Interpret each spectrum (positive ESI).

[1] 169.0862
55.055 17 C4H7+ loss of C5H6O3
69.070 17 C5H9+ loss of C4H4O3
72.081 100
83.049 17 C5H7O+ loss of C4H6O2
83.086 22 C6H11+ loss of C3H2O3
93.070 26 C7H9+ loss of C2H4O3
99.044 37 C5H7O2+ loss of C4H6O
107.085 28 C8H11+ loss of CH2O3
111.044 19 C6H7O2+ loss of C3H6O
111.081 85 C7H11O+ loss of C2H2O2
125.097 75 C8H13O+ loss of CO2
152.107 41
153.092 24
154.123 18
ID: Composition C9H13O3+; not identified further. Confidence 0.99. Elutes at 120 s.

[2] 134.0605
69.034 21 C4H5O+ loss of C4H3N
91.054 71 C7H7+ loss of HNCO
108.045 18 C6H6NO+ loss of C2H2
108.081 21
109.076 10
118.065 27
119.050 100
120.044 54 C7H6NO+ loss of CH2
ID: Composition C8H8NO+; not identified further. Confidence 0.96. Elutes at 122 s.

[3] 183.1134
70.066 91 C4H8N+ loss of C5H7NO2
72.081 36 C4H10N+ loss of C5H5NO2
74.097 18 C4H12N+ loss of C5H3NO2
84.081 18 C5H10N+ loss of C4H5NO2
86.097 37 C5H12N+ loss of C4H3NO2
87.100 13
109.065 16 C7H9O+ loss of C2H6N2O
114.092 18 C6H12NO+ loss of C3H3NO
116.107 41 C6H14NO+ loss of C3HNO
138.092 18 C8H12NO+ loss of CH3NO
140.108 61 C8H14NO+ loss of HNCO
157.134 17
166.087 24 C9H12NO2+ loss of NH3
168.102 100
ID: Composition C9H15N2O2+; not identified further. Confidence 0.91. Elutes at 121 s.

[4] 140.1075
55.018 18 C3H3O+ loss of C5H11N
69.070 16 C5H9+ loss of C3H5NO
70.066 22 C4H8N+ loss of C4H6O
72.045 11 C3H6NO+ loss of C5H8
84.081 12 C5H10N+ loss of C3H4O
86.097 66 C5H12N+ loss of C3H2O
94.065 15 C6H8N+ loss of C2H6O
95.086 13 C7H11+ loss of CH3NO
96.081 11 C6H10N+ loss of C2H4O
98.060 14 C5H8NO+ loss of C3H6
111.092 14
111.969 22
112.076 13 C6H10NO+ loss of C2H4
140.107 100 precursor
ID: Ion C8H14NO+, likely [M+H]+ of C8H13NO; structure open. Confidence 0.83. Elutes at 127 s.

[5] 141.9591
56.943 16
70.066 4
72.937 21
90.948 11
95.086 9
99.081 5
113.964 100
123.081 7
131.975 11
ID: Reads as iron adduct ion (FeC3H4NO2+). Confidence 0.97. Elutes at 124 s.

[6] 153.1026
58.066 4 C3H8N+ loss of C5H5NO
69.045 6 C3H5N2+ loss of C5H8O
80.050 7 C5H6N+ loss of C3H7NO
84.056 5
93.070 7 C7H9+ loss of CH4N2O
94.065 4 C6H8N+ loss of C2H5NO
108.081 8 C7H10N+ loss of CH3NO
111.081 8 C7H11O+ loss of CH2N2
111.092 4 C6H11N2+ loss of C2H2O
124.076 2 C7H10NO+ loss of CH3N
125.108 4 C7H13N2+ loss of CO
136.040 5
136.076 3 C8H10NO+ loss of NH3
153.102 100 precursor
ID: Ion C8H13N2O+, likely [M+H]+ of C8H12N2O; structure open. Confidence 0.78. Elutes at 123 s.

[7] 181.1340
70.066 100 C4H8N+ loss of C6H9NO
95.086 7 C7H11+ loss of C3H6N2O
101.950 7
113.964 60
114.091 5 C6H12NO+ loss of C4H5N
123.081 20 C8H11O+ loss of C2H6N2
124.076 6 C7H10NO+ loss of C3H7N
131.974 7
137.096 5 C9H13O+ loss of CH4N2
138.092 10 C8H12NO+ loss of C2H5N
141.959 19
159.969 6
165.103 7 C9H13N2O+ loss of CH4
166.086 7
ID: Best ion formula, uncertain: C10H17N2O+. Confidence 0.75. Elutes at 128 s.

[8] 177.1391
70.065 26 C4H8N+ loss of C7H9N
105.034 15
110.097 13 C7H12N+ loss of C4H5N
120.081 27 C8H10N+ loss of C3H7N
122.097 35 C8H12N+ loss of C3H5N
134.097 9 C9H12N+ loss of C2H5N
136.076 10
148.113 100 C10H14N+ loss of CH3N
150.092 9
151.087 10
161.071 27
161.107 10 C10H13N2+ loss of CH4
162.091 20
162.128 21
ID: Best ion formula, uncertain: C11H17N2+. Confidence 0.75. Elutes at 127 s.

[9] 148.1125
91.054 7 C7H7+ loss of C3H7N
93.070 6 C7H9+ loss of C3H5N
105.034 34
105.070 3 C8H9+ loss of C2H5N
108.068 3
108.081 6 C7H10N+ loss of C3H4
119.073 5 C8H9N+•
120.081 16 C8H10N+ loss of C2H4
121.085 4
122.060 6
131.086 11 C10H11+ loss of NH3
132.080 4 C9H10N+ loss of CH4
133.089 3
148.112 100 precursor
ID: Composition C10H14N+; not identified further. Confidence 0.93. Elutes at 117 s.

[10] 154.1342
58.066 3 C3H8N+ loss of C5H8N2
69.045 28 C3H5N2+ loss of C5H11N
84.056 36 C3H6N3+ loss of C5H10
84.081 8 C5H10N+ loss of C3H6N2
93.070 6 C7H9+ loss of CH7N3
94.065 7 C6H8N+ loss of C2H8N2
95.085 5 C7H11+ loss of CH5N3
108.081 8 C7H10N+ loss of CH6N2
111.080 5
111.092 20 C6H11N2+ loss of C2H5N
125.107 4 C7H13N2+ loss of CH3N
126.091 4
136.076 8
154.134 100 precursor
ID: Ion C8H16N3+, likely [M+H]+ of C8H15N3; structure open. Confidence 0.76. Elutes at 122 s.

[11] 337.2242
70.066 65 C4H8N+
72.081 13 C4H10N+
84.081 5 C5H10N+
86.060 6 C4H8NO+
86.097 12 C5H12N+
115.087 4 C5H11N2O+
127.087 6 C6H11N2O+
129.103 100 C6H13N2O+
143.118 5 C7H15N2O+ loss of C10H14N2O2
183.150 54 C10H19N2O+ loss of C7H10N2O2
184.153 9
211.145 10 C11H19N2O2+ loss of C6H10N2O
242.186 5 C12H24N3O2+ loss of C5H5NO
252.170 8
ID: Best ion formula, uncertain: C17H29N4O3+. Another ion of the same compound would help confirm this. Confidence 0.54. Elutes at 130 s.

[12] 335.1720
70.065 71 C4H8N+
72.081 60 C4H10N+
84.081 20 C5H10N+
86.097 57 C5H12N+
101.060 24 C5H9O2+
120.081 90 C8H10N+
177.103 30 C10H13N2O+ loss of C6H10N2O3
179.082 38 C9H11N2O2+ loss of C7H12N2O2
181.098 27 C9H13N2O2+ loss of C7H10N2O2
208.109 73 C10H14N3O2+ loss of C6H9NO2
209.092 22 C10H13N2O3+ loss of C6H10N2O
210.125 34 C10H16N3O2+ loss of C6H7NO2
236.103 100 C11H14N3O3+ loss of C5H9NO
335.171 43 precursor
ID: Ion C16H23N4O4+, likely [M+H]+ of C16H22N4O4; structure open. Confidence 0.81. Elutes at 137 s.

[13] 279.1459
70.066 39 C4H8N+
94.065 10 C6H8N+ loss of C7H11N3O3
97.065 14 C6H9O+ loss of C7H10N4O2
108.045 40 C6H6NO+ loss of C7H13N3O2
115.087 100 C5H11N2O+ loss of C8H8N2O2
125.060 4 C7H9O2+ loss of C6H10N4O
137.071 6 C7H9N2O+ loss of C6H10N2O2
165.066 19 C8H9N2O2+ loss of C5H10N2O
167.118 4
205.097 4 C11H13N2O2+ loss of C2H6N2O
ID: Ion C13H19N4O3+, likely [M+H]+ of C13H18N4O3; structure open. Confidence 0.80. Elutes at 126 s.
Chance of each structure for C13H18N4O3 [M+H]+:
  Cn1cccc1C(=O)NCC(=O)N1CCCC1C(N)=O (in silico): 0.17
  other: 0.83

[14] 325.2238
70.066 95 C4H8N+
72.081 15 C4H10N+
84.081 5 C5H10N+
86.096 6 C5H12N+
115.087 8 C5H11N2O+
129.103 19 C6H13N2O+ loss of C10H16N2O2
157.097 5 C7H13N2O2+ loss of C9H16N2O
169.134 100 C9H17N2O+ loss of C7H12N2O2
170.138 6
183.150 5 C10H19N2O+ loss of C6H10N2O2
193.098 7 C10H13N2O2+ loss of C6H16N2O
197.129 23 C10H17N2O2+ loss of C6H12N2O
238.156 4 C12H20N3O2+ loss of C4H9NO
254.150 4 C12H20N3O3+ loss of C4H9N
ID: Ion C16H29N4O3+, likely [M+H]+ of C16H28N4O3; structure open. Confidence 0.89. Elutes at 130 s.

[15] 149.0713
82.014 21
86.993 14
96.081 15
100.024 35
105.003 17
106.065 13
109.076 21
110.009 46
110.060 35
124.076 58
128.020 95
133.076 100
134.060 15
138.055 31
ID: Composition C8H9N2O+; not identified further. A better scan would help confirm this. Some main peaks are unassigned, so the spectrum may be mixed. Elutes at 123 s.

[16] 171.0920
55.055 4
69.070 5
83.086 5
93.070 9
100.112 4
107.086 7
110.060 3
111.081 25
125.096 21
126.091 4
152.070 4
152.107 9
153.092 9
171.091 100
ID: Fragments with one fitting formula: 93.070 C7H9+, 83.086 C6H11+, 69.070 C5H9+, 55.055 C4H7+. Formula: undetermined. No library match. Elutes at 134 s.

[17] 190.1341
70.066 12 C4H8N+ loss of C7H8N2
84.044 2
91.054 2 C7H7+ loss of C4H9N3
94.065 3 C6H8N+ loss of C5H8N2
95.060 3 C5H7N2+ loss of C6H9N
109.076 13 C6H9N2+ loss of C5H7N
120.081 8 C8H10N+ loss of C3H6N2
123.092 13 C7H11N2+ loss of C4H5N
129.091 3
134.097 3 C9H12N+ loss of C2H4N2
163.087 4
163.123 2 C10H15N2+ loss of HCN
173.071 2
190.135 100 precursor
ID: Best ion formula, uncertain: C11H16N3+. Confidence 0.56. Elutes at 129 s.

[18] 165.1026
70.065 5 C4H8N+ loss of C5H5NO
72.081 23 C4H10N+ loss of C5H3NO
74.060 13 C3H8NO+ loss of C6H5N
84.960 100
94.029 90 C5H4NO+ loss of C4H9N
98.060 5 C5H8NO+ loss of C4H5N
102.971 5
122.096 5 C8H12N+ loss of HNCO
125.071 4 C6H9N2O+ loss of C3H4
125.108 11
125.987 9
126.055 4
140.107 6
150.092 9
ID: Best ion formula, uncertain: C9H13N2O+. Confidence 0.75. Elutes at 126 s.

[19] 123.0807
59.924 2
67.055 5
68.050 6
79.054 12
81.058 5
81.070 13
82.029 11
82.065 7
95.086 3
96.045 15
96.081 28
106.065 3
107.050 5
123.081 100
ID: Ion C8H11O+, likely [M+H]+ of C8H10O; structure open. Elutes at 136 s.

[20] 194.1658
70.065 6 C4H8N+ loss of C7H12N2
84.081 44 C5H10N+ loss of C6H10N2
94.029 7
98.060 4
102.055 9
111.092 45 C6H11N2+ loss of C5H9N
149.108 5 C9H13N2+ loss of C2H7N
150.092 10
153.103 8
164.108 4
167.118 4
177.139 5 C11H17N2+ loss of NH3
178.087 5
194.166 100 precursor
ID: Best ion formula, uncertain: C11H20N3+. Confidence 0.75. Elutes at 115 s.

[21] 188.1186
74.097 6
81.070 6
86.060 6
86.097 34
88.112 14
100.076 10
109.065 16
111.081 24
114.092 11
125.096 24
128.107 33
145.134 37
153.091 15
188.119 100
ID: Fragments with one fitting formula: 125.096 C8H13O+, 111.081 C7H11O+, 109.065 C7H9O+, 88.112 C5H14N+, 86.097 C5H12N+, 81.070 C6H9+, 74.097 C4H12N+. Possible markers: 86.097 (leucine or isoleucine immonium). Formula: undetermined. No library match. Elutes at 119 s.

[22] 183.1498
70.066 100 C4H8N+ loss of C6H11NO
72.081 8 C4H10N+ loss of C6H9NO
72.938 6
95.086 6 C7H11+ loss of C3H8N2O
101.950 5
113.964 54
123.081 21 C8H11O+ loss of C2H8N2
131.975 9
138.092 19 C8H12NO+ loss of C2H7N
141.959 15
159.969 5
164.108 7
166.086 6
183.150 28 precursor
ID: Best ion formula, uncertain: C10H19N2O+. Confidence 0.59. Elutes at 136 s.

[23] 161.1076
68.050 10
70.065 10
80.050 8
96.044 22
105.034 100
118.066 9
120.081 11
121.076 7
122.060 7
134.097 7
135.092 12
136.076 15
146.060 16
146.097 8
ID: Best ion formula, uncertain: C10H13N2+. Some main peaks are unassigned, so the spectrum may be mixed. Elutes at 122 s.

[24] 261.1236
68.050 25 C4H6N+ loss of C10H11NO3
70.066 7 C4H8N+ loss of C10H9NO3
86.060 51 C4H8NO+ loss of C10H9NO2
120.081 100 C8H10N+ loss of C6H7NO3
121.084 5
169.086 4 C9H13O3+ loss of C5H4N2
170.097 4 C12H12N+ loss of C2H5NO3
187.123 17 C12H15N2+ loss of C2H2O3
215.118 26 C13H15N2O+ loss of CH2O2
233.129 8 C13H17N2O2+ loss of CO
243.113 5 C14H15N2O2+ loss of H2O
261.123 32 precursor
ID: Likely cyclo(-L-Phe-D-6-Hyp), O=C1C(Cc2ccccc2)N=C(O)C2(O)CCCN12 or a close isomer (C14H16N2O3, [M+H]+). Confidence 0.73. Elutes at 132 s.
Chance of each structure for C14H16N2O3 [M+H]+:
  cyclo(-L-Phe-D-6-Hyp), O=C1C(Cc2ccccc2)N=C(O)C2(O)CCCN12: 0.15
  cyclo(Phe-4-Hyp), O=C1C(Cc2ccccc2)N=C(O)C2CC(O)CN12: 0.15
  3S-hydroxylcyclo(S-Pro-S-Phe), O=C1NC(Cc2ccccc2)C(=O)N2C(O)CCC12: 0.08
  other: 0.62

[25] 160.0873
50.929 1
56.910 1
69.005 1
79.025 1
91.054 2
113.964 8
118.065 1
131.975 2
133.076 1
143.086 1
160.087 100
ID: Reads as inorganic or metal-containing ion. A better scan would help confirm this. Confidence 0.78. Elutes at 126 s.

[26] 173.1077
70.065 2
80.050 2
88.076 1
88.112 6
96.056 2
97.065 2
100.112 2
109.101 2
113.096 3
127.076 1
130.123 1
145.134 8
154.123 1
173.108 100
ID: Composition C11H13N2+; not identified further. A better scan would help confirm this. Elutes at 133 s.

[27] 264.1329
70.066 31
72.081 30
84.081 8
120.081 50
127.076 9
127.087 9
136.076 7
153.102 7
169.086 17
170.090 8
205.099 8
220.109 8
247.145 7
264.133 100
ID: Fragments with one fitting formula: 136.076 C8H10NO+, 127.087 C6H11N2O+, 127.076 C7H11O2+, 120.081 C8H10N+, 84.081 C5H10N+, 72.081 C4H10N+, 70.066 C4H8N+. Possible markers: 120.081 (phenylalanine immonium), 84.081 (lysine or pipecolate immonium), 70.066 (proline immonium). Formula: undetermined. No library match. Elutes at 115 s.

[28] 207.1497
70.066 60 C4H8N+ loss of C8H11NO
86.097 38 C5H12N+ loss of C7H7NO
110.060 19 C6H8NO+ loss of C6H11N
123.092 51 C7H11N2+ loss of C5H8O
125.072 27 C6H9N2O+ loss of C6H10
150.092 46 C9H12NO+ loss of C3H7N
163.086 56 C9H11N2O+ loss of C3H8
163.123 24 C10H15N2+ loss of C2H4O
164.107 33 C10H14NO+ loss of C2H5N
181.134 20 C10H17N2O+ loss of C2H2
191.083 23
191.118 33 C11H15N2O+ loss of CH4
191.155 100
192.102 35
ID: Ion C12H19N2O+, likely [M+H]+ of C12H18N2O; structure open. A better scan would help confirm this. Confidence 0.81. Elutes at 133 s.
Chance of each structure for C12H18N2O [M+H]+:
  N-[4-(2-aminoethyl)phenyl]butanamide, CCCC(=O)Nc1ccc(CCN)cc1: 0.23
  other: 0.77

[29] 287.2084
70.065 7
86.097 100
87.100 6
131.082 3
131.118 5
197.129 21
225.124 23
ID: Fragments with one fitting formula: 86.097 C5H12N+, 70.065 C4H8N+. Possible markers: 86.097 (leucine or isoleucine immonium). Formula candidates: C13H27N4O3+ 0.17. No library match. Elutes at 116 s.

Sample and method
Organism: Homo sapiens
MS platform: Q Exactive
Study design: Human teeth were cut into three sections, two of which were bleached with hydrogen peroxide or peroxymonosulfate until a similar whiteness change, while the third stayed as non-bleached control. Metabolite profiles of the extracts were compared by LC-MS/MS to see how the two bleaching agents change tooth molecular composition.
Treatment: hydrogen peroxide bleaching
Method: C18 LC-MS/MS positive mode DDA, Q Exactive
Material: tooth crown (enamel and dentin)
Dataset: phase 3 300 human teeth samples
Tags: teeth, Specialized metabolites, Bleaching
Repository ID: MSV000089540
